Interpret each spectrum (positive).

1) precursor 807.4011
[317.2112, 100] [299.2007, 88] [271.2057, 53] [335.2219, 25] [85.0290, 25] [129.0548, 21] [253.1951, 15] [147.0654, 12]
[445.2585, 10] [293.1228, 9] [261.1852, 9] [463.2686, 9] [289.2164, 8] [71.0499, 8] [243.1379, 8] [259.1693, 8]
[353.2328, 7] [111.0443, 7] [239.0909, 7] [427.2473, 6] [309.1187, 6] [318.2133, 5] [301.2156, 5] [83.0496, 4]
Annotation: Ion C38H63O18+, likely [M+H]+ of C38H62O18; structure open. Confidence 0.77. Observed at 298 s.
Assigned peaks: 71.0499: C4H7O+ | 83.0496: C5H7O+ | 85.0290: C4H5O2+ | 111.0443: C6H7O2+ | 129.0548: C6H9O3+ | 147.0654: C6H11O4+ | 239.0909: C12H15O5+ | 243.1379: C16H19O2+ | 253.1951: C19H25+ | 259.1693: C17H23O2+ | 261.1852: C17H25O2+ | 271.2057: C19H27O+ | 289.2164: C19H29O2+ | 293.1228: C12H21O8+ | 299.2007: C20H27O2+ | 301.2156: C20H29O2+ | 309.1187: C12H21O9+ | 317.2112: C20H29O3+ | 335.2219: C20H31O4+ | 353.2328: C20H33O5+ | 427.2473: C26H35O5+ | 445.2585: C26H37O6+ | 463.2686: C26H39O7+

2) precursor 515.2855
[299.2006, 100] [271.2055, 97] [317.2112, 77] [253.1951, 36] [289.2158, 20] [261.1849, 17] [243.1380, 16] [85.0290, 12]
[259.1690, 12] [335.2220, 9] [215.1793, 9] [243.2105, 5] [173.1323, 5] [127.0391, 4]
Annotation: Ion C26H43O10+, likely [M+H]+ of C26H42O10; structure open. Confidence 0.96. Observed at 298 s.
Assigned peaks: 85.0290: C4H5O2+ | 127.0391: C6H7O3+ | 173.1323: C13H17+ | 215.1793: C16H23+ | 243.1380: C16H19O2+ | 243.2105: C18H27+ | 253.1951: C19H25+ | 259.1690: C17H23O2+ | 261.1849: C17H25O2+ | 271.2055: C19H27O+ | 289.2158: C19H29O2+ | 317.2112: C20H29O3+ | 335.2220: C20H31O4+

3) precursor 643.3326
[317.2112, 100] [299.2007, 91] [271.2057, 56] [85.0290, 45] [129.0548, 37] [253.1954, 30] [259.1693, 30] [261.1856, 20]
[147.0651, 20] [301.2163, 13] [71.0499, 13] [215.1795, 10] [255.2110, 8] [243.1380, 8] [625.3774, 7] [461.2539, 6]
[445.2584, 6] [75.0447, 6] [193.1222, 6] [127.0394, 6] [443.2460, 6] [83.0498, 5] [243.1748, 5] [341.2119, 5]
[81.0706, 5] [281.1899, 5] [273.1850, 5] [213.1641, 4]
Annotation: Ion C32H51O13+, likely [M+H]+ of C32H50O13; structure open. Class: Prenol lipids. Confidence 0.86. Observed at 299 s.
Assigned peaks: 71.0499: C4H7O+ | 75.0447: C3H7O2+ | 81.0706: C6H9+ | 83.0498: C5H7O+ | 85.0290: C4H5O2+ | 127.0394: C6H7O3+ | 129.0548: C6H9O3+ | 147.0651: C6H11O4+ | 193.1222: C12H17O2+ | 213.1641: C16H21+ | 215.1795: C16H23+ | 243.1380: C16H19O2+ | 243.1748: C17H23O+ | 253.1954: C19H25+ | 255.2110: C19H27+ | 259.1693: C17H23O2+ | 261.1856: C17H25O2+ | 271.2057: C19H27O+ | 273.1850: C18H25O2+ | 281.1899: C20H25O+ | 299.2007: C20H27O2+ | 301.2163: C20H29O2+ | 317.2112: C20H29O3+ | 341.2119: C22H29O3+ | 445.2584: C26H37O6+ | 461.2539: C26H37O7+

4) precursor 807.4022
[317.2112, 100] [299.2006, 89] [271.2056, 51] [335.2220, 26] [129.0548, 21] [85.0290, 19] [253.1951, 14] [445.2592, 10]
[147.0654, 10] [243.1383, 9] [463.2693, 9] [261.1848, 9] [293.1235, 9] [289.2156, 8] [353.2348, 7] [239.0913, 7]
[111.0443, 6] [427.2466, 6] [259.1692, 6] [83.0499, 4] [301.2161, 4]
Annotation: Ion C38H63O18+, likely [M+H]+ of C38H62O18; structure open. Confidence 0.77. Observed at 299 s.
Assigned peaks: 83.0499: C5H7O+ | 85.0290: C4H5O2+ | 111.0443: C6H7O2+ | 129.0548: C6H9O3+ | 147.0654: C6H11O4+ | 239.0913: C12H15O5+ | 243.1383: C16H19O2+ | 253.1951: C19H25+ | 259.1692: C17H23O2+ | 261.1848: C17H25O2+ | 271.2056: C19H27O+ | 289.2156: C19H29O2+ | 293.1235: C12H21O8+ | 299.2006: C20H27O2+ | 301.2161: C20H29O2+ | 317.2112: C20H29O3+ | 335.2220: C20H31O4+ | 427.2466: C26H35O5+ | 445.2592: C26H37O6+ | 463.2693: C26H39O7+

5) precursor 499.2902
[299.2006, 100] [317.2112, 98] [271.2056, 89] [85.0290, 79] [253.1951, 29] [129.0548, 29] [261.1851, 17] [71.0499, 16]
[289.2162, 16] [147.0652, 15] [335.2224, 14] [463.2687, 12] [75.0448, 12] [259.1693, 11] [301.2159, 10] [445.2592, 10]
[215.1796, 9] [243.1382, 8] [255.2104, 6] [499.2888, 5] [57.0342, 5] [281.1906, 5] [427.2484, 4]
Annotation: Ion C26H43O9+, likely [M+H]+ of C26H42O9; structure open. Confidence 0.94. Observed at 300 s.
Assigned peaks: 57.0342: C3H5O+ | 71.0499: C4H7O+ | 75.0448: C3H7O2+ | 85.0290: C4H5O2+ | 129.0548: C6H9O3+ | 147.0652: C6H11O4+ | 215.1796: C16H23+ | 243.1382: C16H19O2+ | 253.1951: C19H25+ | 255.2104: C19H27+ | 259.1693: C17H23O2+ | 261.1851: C17H25O2+ | 271.2056: C19H27O+ | 289.2162: C19H29O2+ | 301.2159: C20H29O2+ | 317.2112: C20H29O3+ | 335.2224: C20H31O4+ | 427.2484: C26H35O5+ | 445.2592: C26H37O6+ | 463.2687: C26H39O7+ | 499.2888: C26H43O9+ precursor

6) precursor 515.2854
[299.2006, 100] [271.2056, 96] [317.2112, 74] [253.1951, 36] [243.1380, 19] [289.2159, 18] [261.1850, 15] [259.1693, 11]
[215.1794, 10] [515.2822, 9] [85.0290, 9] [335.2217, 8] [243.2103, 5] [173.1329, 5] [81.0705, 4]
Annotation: Ion C26H43O10+, likely [M+H]+ of C26H42O10; structure open. Confidence 0.96. Observed at 300 s.
Assigned peaks: 81.0705: C6H9+ | 85.0290: C4H5O2+ | 173.1329: C13H17+ | 215.1794: C16H23+ | 243.1380: C16H19O2+ | 243.2103: C18H27+ | 253.1951: C19H25+ | 259.1693: C17H23O2+ | 261.1850: C17H25O2+ | 271.2056: C19H27O+ | 289.2159: C19H29O2+ | 317.2112: C20H29O3+ | 335.2217: C20H31O4+ | 515.2822: C26H43O10+ precursor

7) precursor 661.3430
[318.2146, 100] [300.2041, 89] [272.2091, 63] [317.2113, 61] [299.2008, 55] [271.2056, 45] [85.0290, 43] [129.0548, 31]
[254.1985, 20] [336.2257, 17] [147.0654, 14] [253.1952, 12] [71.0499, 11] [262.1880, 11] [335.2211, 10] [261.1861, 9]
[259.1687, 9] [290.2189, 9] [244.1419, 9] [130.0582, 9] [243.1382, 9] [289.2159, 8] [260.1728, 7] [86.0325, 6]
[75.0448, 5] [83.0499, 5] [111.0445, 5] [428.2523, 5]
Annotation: Tentative composition C32H53O14+. Some main peaks are unassigned, so the spectrum may be mixed. Observed at 300 s.

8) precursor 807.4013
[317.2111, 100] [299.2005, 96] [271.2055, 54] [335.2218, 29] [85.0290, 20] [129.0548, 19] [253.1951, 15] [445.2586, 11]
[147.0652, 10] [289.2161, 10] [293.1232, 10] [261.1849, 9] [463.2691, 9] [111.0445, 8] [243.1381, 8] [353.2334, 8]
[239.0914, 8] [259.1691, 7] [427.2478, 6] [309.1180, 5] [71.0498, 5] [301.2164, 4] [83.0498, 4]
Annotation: Ion C38H63O18+, likely [M+H]+ of C38H62O18; structure open. Confidence 0.77. Observed at 300 s.
Assigned peaks: 71.0498: C4H7O+ | 83.0498: C5H7O+ | 85.0290: C4H5O2+ | 111.0445: C6H7O2+ | 129.0548: C6H9O3+ | 147.0652: C6H11O4+ | 239.0914: C12H15O5+ | 243.1381: C16H19O2+ | 253.1951: C19H25+ | 259.1691: C17H23O2+ | 261.1849: C17H25O2+ | 271.2055: C19H27O+ | 289.2161: C19H29O2+ | 293.1232: C12H21O8+ | 299.2005: C20H27O2+ | 301.2164: C20H29O2+ | 309.1180: C12H21O9+ | 317.2111: C20H29O3+ | 335.2218: C20H31O4+ | 353.2334: C20H33O5+ | 427.2478: C26H35O5+ | 445.2586: C26H37O6+ | 463.2691: C26H39O7+

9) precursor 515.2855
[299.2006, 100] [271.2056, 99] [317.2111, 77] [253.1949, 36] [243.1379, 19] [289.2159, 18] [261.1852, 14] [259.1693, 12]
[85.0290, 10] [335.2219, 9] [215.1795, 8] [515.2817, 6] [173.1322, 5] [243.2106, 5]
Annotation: Ion C26H43O10+, likely [M+H]+ of C26H42O10; structure open. Confidence 0.96. Observed at 301 s.
Assigned peaks: 85.0290: C4H5O2+ | 173.1322: C13H17+ | 215.1795: C16H23+ | 243.1379: C16H19O2+ | 243.2106: C18H27+ | 253.1949: C19H25+ | 259.1693: C17H23O2+ | 261.1852: C17H25O2+ | 271.2056: C19H27O+ | 289.2159: C19H29O2+ | 317.2111: C20H29O3+ | 335.2219: C20H31O4+ | 515.2817: C26H43O10+ precursor

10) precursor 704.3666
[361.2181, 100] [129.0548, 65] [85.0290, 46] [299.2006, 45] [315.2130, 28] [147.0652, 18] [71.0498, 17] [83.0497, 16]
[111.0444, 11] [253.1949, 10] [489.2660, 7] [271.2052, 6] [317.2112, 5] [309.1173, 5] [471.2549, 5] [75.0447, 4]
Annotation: Low-mass fragments fit 129.0548 C6H9O3+, 111.0444 C6H7O2+, 85.0290 C4H5O2+, 83.0497 C5H7O+, 71.0498 C4H7O+. Observed at 301 s.

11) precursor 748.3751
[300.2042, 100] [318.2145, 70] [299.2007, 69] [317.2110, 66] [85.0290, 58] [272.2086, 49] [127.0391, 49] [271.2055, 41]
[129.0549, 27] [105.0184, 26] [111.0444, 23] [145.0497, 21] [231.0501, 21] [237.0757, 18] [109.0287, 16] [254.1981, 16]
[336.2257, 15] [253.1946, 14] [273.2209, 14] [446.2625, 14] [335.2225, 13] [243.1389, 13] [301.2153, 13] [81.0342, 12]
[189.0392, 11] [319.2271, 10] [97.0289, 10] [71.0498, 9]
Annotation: Ion C35H58NO16+, likely [M+NH4]+ of C35H54O16; structure open. Class: Prenol lipids. This scan alone may not settle the call. Confidence 0.92. Observed at 301 s.
Assigned peaks: 71.0498: C4H7O+ | 81.0342: C5H5O+ | 85.0290: C4H5O2+ | 97.0289: C5H5O2+ | 105.0184: C3H5O4+ | 109.0287: C6H5O2+ | 111.0444: C6H7O2+ | 127.0391: C6H7O3+ | 129.0549: C6H9O3+ | 145.0497: C6H9O4+ | 189.0392: C7H9O6+ | 231.0501: C9H11O7+ | 237.0757: C12H13O5+ | 243.1389: C16H19O2+ | 253.1946: C19H25+ | 271.2055: C19H27O+ | 273.2209: C19H29O+ | 299.2007: C20H27O2+ | 301.2153: C20H29O2+ | 317.2110: C20H29O3+ | 319.2271: C20H31O3+ | 335.2225: C20H31O4+

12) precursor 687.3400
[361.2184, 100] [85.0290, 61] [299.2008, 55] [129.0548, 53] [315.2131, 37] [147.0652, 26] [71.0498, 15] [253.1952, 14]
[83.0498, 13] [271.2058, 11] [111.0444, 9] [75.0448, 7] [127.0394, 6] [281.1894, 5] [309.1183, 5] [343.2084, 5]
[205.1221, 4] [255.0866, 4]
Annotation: Low-mass fragments fit 129.0548 C6H9O3+, 127.0394 C6H7O3+, 111.0444 C6H7O2+, 85.0290 C4H5O2+, 83.0498 C5H7O+, 75.0448 C3H7O2+, 71.0498 C4H7O+. Tentative formulas, best first: C34H55O12S+ 0.49. Observed at 302 s.

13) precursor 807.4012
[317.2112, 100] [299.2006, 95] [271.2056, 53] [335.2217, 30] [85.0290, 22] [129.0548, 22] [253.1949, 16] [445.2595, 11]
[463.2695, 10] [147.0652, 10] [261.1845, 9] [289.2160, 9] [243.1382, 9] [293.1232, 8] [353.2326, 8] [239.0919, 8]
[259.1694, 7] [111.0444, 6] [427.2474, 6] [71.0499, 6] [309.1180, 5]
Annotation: Ion C38H63O18+, likely [M+H]+ of C38H62O18; structure open. Confidence 0.77. Observed at 302 s.
Assigned peaks: 71.0499: C4H7O+ | 85.0290: C4H5O2+ | 111.0444: C6H7O2+ | 129.0548: C6H9O3+ | 147.0652: C6H11O4+ | 239.0919: C12H15O5+ | 243.1382: C16H19O2+ | 253.1949: C19H25+ | 259.1694: C17H23O2+ | 261.1845: C17H25O2+ | 271.2056: C19H27O+ | 289.2160: C19H29O2+ | 293.1232: C12H21O8+ | 299.2006: C20H27O2+ | 309.1180: C12H21O9+ | 317.2112: C20H29O3+ | 335.2217: C20H31O4+ | 353.2326: C20H33O5+ | 427.2474: C26H35O5+ | 445.2595: C26H37O6+ | 463.2695: C26H39O7+

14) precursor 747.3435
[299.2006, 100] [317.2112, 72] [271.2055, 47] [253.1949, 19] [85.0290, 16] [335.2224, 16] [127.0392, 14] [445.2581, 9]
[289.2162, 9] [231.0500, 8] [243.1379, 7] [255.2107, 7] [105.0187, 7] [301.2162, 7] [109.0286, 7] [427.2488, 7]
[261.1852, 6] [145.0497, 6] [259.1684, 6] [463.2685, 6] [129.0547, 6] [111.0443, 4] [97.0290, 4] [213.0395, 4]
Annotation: Tentative composition C35H55O17+. Confidence 0.84. Observed at 302 s.
Assigned peaks: 85.0290: C4H5O2+ | 97.0290: C5H5O2+ | 105.0187: C3H5O4+ | 109.0286: C6H5O2+ | 111.0443: C6H7O2+ | 127.0392: C6H7O3+ | 129.0547: C6H9O3+ | 145.0497: C6H9O4+ | 213.0395: C9H9O6+ | 231.0500: C9H11O7+ | 243.1379: C16H19O2+ | 253.1949: C19H25+ | 255.2107: C19H27+ | 259.1684: C17H23O2+ | 261.1852: C17H25O2+ | 271.2055: C19H27O+ | 289.2162: C19H29O2+ | 299.2006: C20H27O2+ | 301.2162: C20H29O2+ | 317.2112: C20H29O3+ | 335.2224: C20H31O4+ | 427.2488: C26H35O5+ | 445.2581: C26H37O6+ | 463.2685: C26H39O7+

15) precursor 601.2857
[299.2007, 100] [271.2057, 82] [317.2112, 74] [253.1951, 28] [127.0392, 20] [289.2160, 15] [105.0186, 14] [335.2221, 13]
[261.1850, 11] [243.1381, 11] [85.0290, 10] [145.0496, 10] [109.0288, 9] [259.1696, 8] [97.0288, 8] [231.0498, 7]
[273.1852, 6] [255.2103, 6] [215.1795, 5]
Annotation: Ion C29H45O13+, likely [M+H]+ of C29H44O13; structure open. Confidence 0.89. Observed at 302 s.
Assigned peaks: 85.0290: C4H5O2+ | 97.0288: C5H5O2+ | 105.0186: C3H5O4+ | 109.0288: C6H5O2+ | 127.0392: C6H7O3+ | 145.0496: C6H9O4+ | 215.1795: C16H23+ | 231.0498: C9H11O7+ | 243.1381: C16H19O2+ | 253.1951: C19H25+ | 255.2103: C19H27+ | 259.1696: C17H23O2+ | 261.1850: C17H25O2+ | 271.2057: C19H27O+ | 273.1852: C18H25O2+ | 289.2160: C19H29O2+ | 299.2007: C20H27O2+ | 317.2112: C20H29O3+ | 335.2221: C20H31O4+

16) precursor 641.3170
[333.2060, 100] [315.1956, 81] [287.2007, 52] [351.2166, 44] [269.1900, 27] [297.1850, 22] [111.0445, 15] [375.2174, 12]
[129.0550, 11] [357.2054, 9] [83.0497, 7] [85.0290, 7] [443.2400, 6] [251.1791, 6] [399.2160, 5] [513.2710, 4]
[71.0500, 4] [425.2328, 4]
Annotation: Ion C32H49O13+, likely [M+H]+ of C32H48O13; structure open. Class: Prenol lipids. Confidence 0.84. Observed at 303 s.
Assigned peaks: 71.0500: C4H7O+ | 83.0497: C5H7O+ | 85.0290: C4H5O2+ | 111.0445: C6H7O2+ | 129.0550: C6H9O3+ | 251.1791: C19H23+ | 269.1900: C19H25O+ | 287.2007: C19H27O2+ | 297.1850: C20H25O2+ | 315.1956: C20H27O3+ | 333.2060: C20H29O4+ | 351.2166: C20H31O5+ | 357.2054: C22H29O4+ | 375.2174: C22H31O5+ | 399.2160: C24H31O5+ | 513.2710: C26H41O10+

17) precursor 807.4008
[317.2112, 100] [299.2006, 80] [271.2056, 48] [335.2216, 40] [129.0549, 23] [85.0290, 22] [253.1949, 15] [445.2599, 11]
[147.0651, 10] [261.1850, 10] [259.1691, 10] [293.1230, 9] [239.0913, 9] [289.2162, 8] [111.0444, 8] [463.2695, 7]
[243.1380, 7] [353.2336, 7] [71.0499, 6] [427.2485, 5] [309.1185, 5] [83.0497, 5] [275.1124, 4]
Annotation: Ion C38H63O18+, likely [M+H]+ of C38H62O18; structure open. Confidence 0.77. Observed at 303 s.
Assigned peaks: 71.0499: C4H7O+ | 83.0497: C5H7O+ | 85.0290: C4H5O2+ | 111.0444: C6H7O2+ | 129.0549: C6H9O3+ | 147.0651: C6H11O4+ | 239.0913: C12H15O5+ | 243.1380: C16H19O2+ | 253.1949: C19H25+ | 259.1691: C17H23O2+ | 261.1850: C17H25O2+ | 271.2056: C19H27O+ | 275.1124: C12H19O7+ | 289.2162: C19H29O2+ | 293.1230: C12H21O8+ | 299.2006: C20H27O2+ | 309.1185: C12H21O9+ | 317.2112: C20H29O3+ | 335.2216: C20H31O4+ | 353.2336: C20H33O5+ | 427.2485: C26H35O5+ | 445.2599: C26H37O6+ | 463.2695: C26H39O7+

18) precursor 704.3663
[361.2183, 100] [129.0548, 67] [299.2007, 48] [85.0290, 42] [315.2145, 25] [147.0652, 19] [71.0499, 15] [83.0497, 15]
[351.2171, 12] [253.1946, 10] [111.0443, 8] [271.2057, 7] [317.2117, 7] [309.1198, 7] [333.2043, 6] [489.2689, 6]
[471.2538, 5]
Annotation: Low-mass fragments fit 129.0548 C6H9O3+, 111.0443 C6H7O2+, 85.0290 C4H5O2+, 83.0497 C5H7O+, 71.0499 C4H7O+. Observed at 303 s.

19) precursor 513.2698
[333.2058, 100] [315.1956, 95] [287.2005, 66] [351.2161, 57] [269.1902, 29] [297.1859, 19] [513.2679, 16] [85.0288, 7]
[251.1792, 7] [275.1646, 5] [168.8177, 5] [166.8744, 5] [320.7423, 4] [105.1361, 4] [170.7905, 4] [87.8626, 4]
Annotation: Ion C26H41O10+, likely [M+H]+ of C26H40O10; structure open. Confidence 0.84. Observed at 304 s.
Assigned peaks: 85.0288: C4H5O2+ | 251.1792: C19H23+ | 269.1902: C19H25O+ | 275.1646: C17H23O3+ | 287.2005: C19H27O2+ | 315.1956: C20H27O3+ | 333.2058: C20H29O4+ | 351.2161: C20H31O5+ | 513.2679: C26H41O10+ precursor

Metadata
Species: Stokesia
Acquired on: Orbitrap Fusion
Study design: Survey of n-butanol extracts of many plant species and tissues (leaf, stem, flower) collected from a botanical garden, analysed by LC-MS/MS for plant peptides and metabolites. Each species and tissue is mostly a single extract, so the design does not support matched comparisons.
Material: leaf
Setting: botanical garden, adult live plants
Title: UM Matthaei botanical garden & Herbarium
Tags: Plant peptides
MassIVE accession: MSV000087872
